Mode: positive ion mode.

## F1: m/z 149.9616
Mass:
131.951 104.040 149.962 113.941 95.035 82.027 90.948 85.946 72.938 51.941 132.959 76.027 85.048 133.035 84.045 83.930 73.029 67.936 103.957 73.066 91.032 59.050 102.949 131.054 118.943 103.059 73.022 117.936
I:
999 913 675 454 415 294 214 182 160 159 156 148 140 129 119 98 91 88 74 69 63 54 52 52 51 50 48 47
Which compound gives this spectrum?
Likely inorganic or metal-containing ion. This scan alone may not settle the call. Estimated probability 0.78. RT = 19 s

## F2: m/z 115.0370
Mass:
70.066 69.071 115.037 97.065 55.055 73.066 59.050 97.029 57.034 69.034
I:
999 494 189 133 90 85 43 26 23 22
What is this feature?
No confident match or formula. RT = 19 s

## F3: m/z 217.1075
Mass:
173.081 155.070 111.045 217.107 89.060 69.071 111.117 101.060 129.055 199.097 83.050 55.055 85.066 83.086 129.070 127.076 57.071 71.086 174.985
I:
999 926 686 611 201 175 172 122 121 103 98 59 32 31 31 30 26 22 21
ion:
[C8H13O4+ loss of C2H4O] [C8H11O3+ loss of C2H6O2] [C6H7O2+] [precursor] [C4H9O2+] [C5H9+] [C8H15+] [C5H9O2+] [C6H9O3+ loss of C4H8O2] [C10H15O4+ loss of H2O] [C5H7O+] [C4H7+] - - - - - - -
Best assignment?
Tentatively Lactone G (AA-DEG), O=C1CCCCC(=O)OCCOCCO1 (C10H16O5, [M+H]+). Estimated probability 0.61. RT = 19 s.
Chance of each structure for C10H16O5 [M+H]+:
- Lactone G (AA-DEG), O=C1CCCCC(=O)OCCOCCO1 (0.61)
- not listed (0.39)

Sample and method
Source given for the study: C57BL/6
Mass spectrometer: Q-Exactive
Study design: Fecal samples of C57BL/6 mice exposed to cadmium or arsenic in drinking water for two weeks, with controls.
Sample metadata: method: nanoLC Q-Exactive positive DDA
Project: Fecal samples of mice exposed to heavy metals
